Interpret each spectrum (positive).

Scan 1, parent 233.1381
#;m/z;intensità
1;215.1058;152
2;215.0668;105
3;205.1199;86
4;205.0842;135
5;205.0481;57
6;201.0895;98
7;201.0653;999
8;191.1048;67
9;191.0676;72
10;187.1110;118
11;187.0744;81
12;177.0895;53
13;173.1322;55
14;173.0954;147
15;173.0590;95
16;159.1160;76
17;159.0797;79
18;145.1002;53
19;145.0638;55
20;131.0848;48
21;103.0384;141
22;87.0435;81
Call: Small ions: 103.0384 C4H7O3+, 87.0435 C4H7O2+. Elutes at 4.4 min.

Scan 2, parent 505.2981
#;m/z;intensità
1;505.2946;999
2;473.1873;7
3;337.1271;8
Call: Composition C23H46NaO10+; not identified further. Another ion of the same compound would help confirm this. Elutes at 8.3 min.

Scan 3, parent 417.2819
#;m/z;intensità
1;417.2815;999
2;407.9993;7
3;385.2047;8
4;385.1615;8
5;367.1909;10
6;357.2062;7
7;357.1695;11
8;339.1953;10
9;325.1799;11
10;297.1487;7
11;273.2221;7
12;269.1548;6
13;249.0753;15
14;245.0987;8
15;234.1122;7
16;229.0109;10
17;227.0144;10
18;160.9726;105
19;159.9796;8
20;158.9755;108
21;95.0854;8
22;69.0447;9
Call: Small ions: 95.0854 C7H11+, 69.0447 C3H5N2+. Elutes at 8.1 min.

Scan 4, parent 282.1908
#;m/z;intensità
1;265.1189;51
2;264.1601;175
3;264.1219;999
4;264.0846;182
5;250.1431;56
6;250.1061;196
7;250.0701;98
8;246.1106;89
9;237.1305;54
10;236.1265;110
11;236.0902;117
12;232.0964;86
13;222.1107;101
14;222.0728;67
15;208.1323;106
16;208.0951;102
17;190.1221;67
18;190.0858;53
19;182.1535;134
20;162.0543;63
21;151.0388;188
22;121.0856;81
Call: Tentative composition C12H28NO6+. Another ion of the same compound would help confirm this. Elutes at 2.4 min.

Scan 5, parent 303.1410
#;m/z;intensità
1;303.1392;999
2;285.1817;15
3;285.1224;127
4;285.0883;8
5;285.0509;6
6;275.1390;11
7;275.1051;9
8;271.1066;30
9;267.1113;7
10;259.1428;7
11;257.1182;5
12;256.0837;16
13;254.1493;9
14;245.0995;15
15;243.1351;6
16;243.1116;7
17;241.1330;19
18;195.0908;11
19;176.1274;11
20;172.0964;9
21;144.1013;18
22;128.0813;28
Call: Tentative composition C12H24NaO7+. The call may need more than this one scan. Elutes at 2.9 min.

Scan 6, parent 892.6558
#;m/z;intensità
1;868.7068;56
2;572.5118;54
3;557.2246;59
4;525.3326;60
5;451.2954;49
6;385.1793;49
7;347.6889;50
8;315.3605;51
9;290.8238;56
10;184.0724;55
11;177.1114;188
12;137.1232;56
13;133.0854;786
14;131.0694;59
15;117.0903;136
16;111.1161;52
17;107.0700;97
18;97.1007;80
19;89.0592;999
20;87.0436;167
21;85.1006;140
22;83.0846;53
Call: Tentatively CCCCCCCCCCCCCCOCCOCCOCCOCCOCCOCCOCCOCCOCCOCCOCCOCCOCCOCCOCCO or a related isomer (C44H90O16, [M+NH4]+). Confidence 0.51. Elutes at 10.6 min.
Possible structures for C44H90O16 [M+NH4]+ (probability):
- CCCCCCCCCCCCCCOCCOCCOCCOCCOCCOCCOCCOCCOCCOCCOCCOCCOCCOCCOCCO (0.33)
- other (0.67)
Peaks:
- 83.0846 C6H11+
- 85.1006 C6H13+
- 87.0436 C4H7O2+
- 89.0592 C4H9O2+
- 97.1007 C7H13+
- 107.0700 C4H11O3+
- 111.1161 C8H15+
- 117.0903 C6H13O2+
- 131.0694 C6H11O3+
- 133.0854 C6H13O3+
- 177.1114 C8H17O4+

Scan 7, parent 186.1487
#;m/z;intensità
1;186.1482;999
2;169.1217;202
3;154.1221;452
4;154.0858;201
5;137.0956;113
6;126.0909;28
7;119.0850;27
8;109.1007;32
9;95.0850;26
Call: [M+H]+ of C10H19NO2; best candidate, uncertain: methyl 2-[1-(aminomethyl)cyclohexyl]acetate, COC(=O)CC1(CN)CCCCC1. Confidence 0.63. Elutes at 3.3 min.
Possible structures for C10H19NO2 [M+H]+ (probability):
- methyl 2-[1-(aminomethyl)cyclohexyl]acetate, COC(=O)CC1(CN)CCCCC1 (0.63)
- Atagabalin, CC1CC(CN)(CC(=O)O)CC1C (0.07)
- other (0.30)
Peaks:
- 95.0850 C7H11+ (C3H9NO2 lost)
- 109.1007 C8H13+ (C2H7NO2 lost)
- 119.0850 C9H11+ (CH9NO2 lost)
- 126.0909 C7H12NO+ (C3H8O lost)
- 137.0956 C9H13O+ (CH7NO lost)
- 154.1221 C9H16NO+ (CH4O lost)
- 169.1217 C10H17O2+ (NH3 lost)
- 186.1482 C10H20NO2+ (precursor)

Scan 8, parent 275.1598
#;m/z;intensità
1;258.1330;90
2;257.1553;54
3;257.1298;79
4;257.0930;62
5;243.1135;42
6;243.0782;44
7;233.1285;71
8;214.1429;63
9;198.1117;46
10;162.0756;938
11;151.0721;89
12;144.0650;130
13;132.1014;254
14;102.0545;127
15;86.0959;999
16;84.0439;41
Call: Likely formula C12H22N2O5 ([M+H]+, ion C12H23N2O5+). A better scan would help confirm this. Confidence 0.91. Elutes at 2.8 min.
Peaks:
- 84.0439 C4H6NO+
- 86.0959 C5H12N+
- 102.0545 C4H8NO2+
- 132.1014 C6H14NO2+
- 144.0650 C6H10NO3+
- 162.0756 C6H12NO4+
- 198.1117 C10H16NO3+ (C2H7NO2 lost)
- 214.1429 C11H20NO3+ (CH3NO2 lost)
- 258.1330 C12H20NO5+ (NH3 lost)

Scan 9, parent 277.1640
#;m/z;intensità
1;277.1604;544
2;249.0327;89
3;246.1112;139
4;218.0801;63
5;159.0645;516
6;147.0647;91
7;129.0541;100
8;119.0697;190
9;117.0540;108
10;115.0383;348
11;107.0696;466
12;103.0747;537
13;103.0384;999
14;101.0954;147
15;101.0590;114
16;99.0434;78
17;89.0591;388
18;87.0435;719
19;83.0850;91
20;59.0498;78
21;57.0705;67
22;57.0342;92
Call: Candidate ion formulas, none certain: C13H25O6+ 0.83. Top candidate: [M+H]+ of C13H24O6. If C13H25O6+: fragment formulas: 159.0645 C7H11O4+, 147.0647 C6H11O4+, 129.0541 C6H9O3+, 119.0697 C5H11O3+, 117.0540 C5H9O3+, 115.0383 C5H7O3+, 107.0696 C4H11O3+, 103.0747 C5H11O2+, 103.0384 C4H7O3+, 101.0954 C6H13O+, 101.0590 C5H9O2+, 99.0434 C5H7O2+, 89.0591 C4H9O2+, 87.0435 C4H7O2+, 83.0850 C6H11+, 59.0498 C3H7O+, 57.0705 C4H9+, 57.0342 C3H5O+. Elutes at 4.7 min.

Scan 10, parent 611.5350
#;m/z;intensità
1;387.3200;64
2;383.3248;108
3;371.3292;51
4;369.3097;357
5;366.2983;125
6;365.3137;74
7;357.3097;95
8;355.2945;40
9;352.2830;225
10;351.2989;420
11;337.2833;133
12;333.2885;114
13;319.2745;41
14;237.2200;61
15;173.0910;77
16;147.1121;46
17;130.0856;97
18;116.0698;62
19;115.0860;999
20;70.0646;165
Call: Tentatively 5-amino-2-(7-octadecanoyloxytridecanoylamino)pentanoic acid, CCCCCCCCCCCCCCCCCC(=O)OC(CCCCCC)CCCCCC(=O)NC(CCCN)C(=O)O or a related isomer (C36H70N2O5, [M+H]+). Confidence 0.52. Elutes at 11.9 min.
Peaks:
- 70.0646 C4H8N+
- 115.0860 C5H11N2O+
- 116.0698 C5H10NO2+
- 130.0856 C6H12NO2+
- 147.1121 C6H15N2O2+
- 173.0910 C7H13N2O3+
- 237.2200 C16H29O+
- 333.2885 C21H37N2O+
- 337.2833 C20H37N2O2+
- 351.2989 C21H39N2O2+
- 352.2830 C21H38NO3+
- 355.2945 C20H39N2O3+
- 357.3097 C20H41N2O3+
- 365.3137 C22H41N2O2+
- 366.2983 C22H40NO3+
- 369.3097 C21H41N2O3+
- 383.3248 C22H43N2O3+
- 387.3200 C21H43N2O4+

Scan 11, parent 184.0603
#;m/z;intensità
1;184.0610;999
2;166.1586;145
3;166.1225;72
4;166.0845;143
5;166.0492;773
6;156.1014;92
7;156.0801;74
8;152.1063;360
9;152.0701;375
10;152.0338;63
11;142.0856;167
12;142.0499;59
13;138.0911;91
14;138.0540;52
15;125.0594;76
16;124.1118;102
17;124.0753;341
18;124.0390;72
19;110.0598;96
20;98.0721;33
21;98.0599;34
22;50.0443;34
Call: Likely formula C8H9NO4 ([M+H]+, ion C8H10NO4+). Elutes at 2.0 min.

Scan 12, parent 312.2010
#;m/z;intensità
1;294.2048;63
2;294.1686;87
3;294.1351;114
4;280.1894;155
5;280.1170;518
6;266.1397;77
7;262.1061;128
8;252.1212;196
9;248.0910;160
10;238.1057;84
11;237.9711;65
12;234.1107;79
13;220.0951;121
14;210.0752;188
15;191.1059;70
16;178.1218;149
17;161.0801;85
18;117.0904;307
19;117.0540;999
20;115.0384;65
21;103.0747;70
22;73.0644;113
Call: Small ions: 117.0904 C6H13O2+, 103.0747 C5H11O2+, 73.0644 C4H9O+. Elutes at 4.6 min.

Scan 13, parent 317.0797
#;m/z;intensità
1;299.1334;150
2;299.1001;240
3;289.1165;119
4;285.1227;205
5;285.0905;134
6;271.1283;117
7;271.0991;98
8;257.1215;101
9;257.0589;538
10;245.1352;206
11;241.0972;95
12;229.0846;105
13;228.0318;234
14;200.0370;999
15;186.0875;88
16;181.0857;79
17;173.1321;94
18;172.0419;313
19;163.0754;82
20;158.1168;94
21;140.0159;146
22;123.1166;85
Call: Mass differences fit C2H4O2 to 257.0589. Small ions: 158.1168 C8H16NO2+, 123.1166 C9H15+. Elutes at 3.8 min.

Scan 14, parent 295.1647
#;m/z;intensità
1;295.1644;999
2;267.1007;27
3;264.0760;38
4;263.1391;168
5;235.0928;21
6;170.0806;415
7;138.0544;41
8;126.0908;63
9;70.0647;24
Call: Tentative composition C15H23N2O4+. Confidence 0.61. Elutes at 5.8 min.
Peaks:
- 70.0647 C4H8N+
- 126.0908 C7H12NO+
- 138.0544 C7H8NO2+
- 170.0806 C8H12NO3+
- 295.1644 C15H23N2O4+ (precursor)

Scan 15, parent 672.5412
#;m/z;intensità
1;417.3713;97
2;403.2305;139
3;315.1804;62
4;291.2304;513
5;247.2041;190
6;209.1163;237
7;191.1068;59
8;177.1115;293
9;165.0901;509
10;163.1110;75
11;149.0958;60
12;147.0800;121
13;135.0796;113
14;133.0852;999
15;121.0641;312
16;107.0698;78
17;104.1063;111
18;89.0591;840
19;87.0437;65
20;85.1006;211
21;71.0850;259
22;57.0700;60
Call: Tentative composition C38H74NO8+. The call may need more than this one scan. Confidence 0.65. Elutes at 11.7 min.
Possible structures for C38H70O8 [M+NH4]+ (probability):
- CCCCCCCCCCCCCCCCCCc1ccc(OCCOCCOCCOCCOCCOCCOCCO)cc1 (0.14)
- other (0.86)
Peaks:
- 57.0700 C4H9+
- 71.0850 C5H11+
- 85.1006 C6H13+
- 87.0437 C4H7O2+
- 107.0698 C4H11O3+
- 121.0641 C8H9O+
- 135.0796 C9H11O+
- 147.0800 C10H11O+
- 149.0958 C10H13O+
- 163.1110 C11H15O+
- 165.0901 C10H13O2+
- 209.1163 C12H17O3+
- 247.2041 C17H27O+
- 291.2304 C19H31O2+
- 403.2305 C20H35O8+

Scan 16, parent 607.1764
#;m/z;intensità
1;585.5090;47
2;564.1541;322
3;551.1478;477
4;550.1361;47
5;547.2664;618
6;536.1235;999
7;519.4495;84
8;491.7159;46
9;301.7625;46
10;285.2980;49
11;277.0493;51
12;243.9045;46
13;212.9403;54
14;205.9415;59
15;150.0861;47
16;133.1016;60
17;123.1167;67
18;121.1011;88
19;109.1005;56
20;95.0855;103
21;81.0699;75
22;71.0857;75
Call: Small ions: 123.1167 C9H15+, 121.1011 C9H13+, 109.1005 C8H13+, 95.0855 C7H11+, 81.0699 C6H9+. Elutes at 11.4 min.

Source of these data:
Source given for the study: environmental samples
Mass spectrometer: LTQ Orbitrap Elite
Material: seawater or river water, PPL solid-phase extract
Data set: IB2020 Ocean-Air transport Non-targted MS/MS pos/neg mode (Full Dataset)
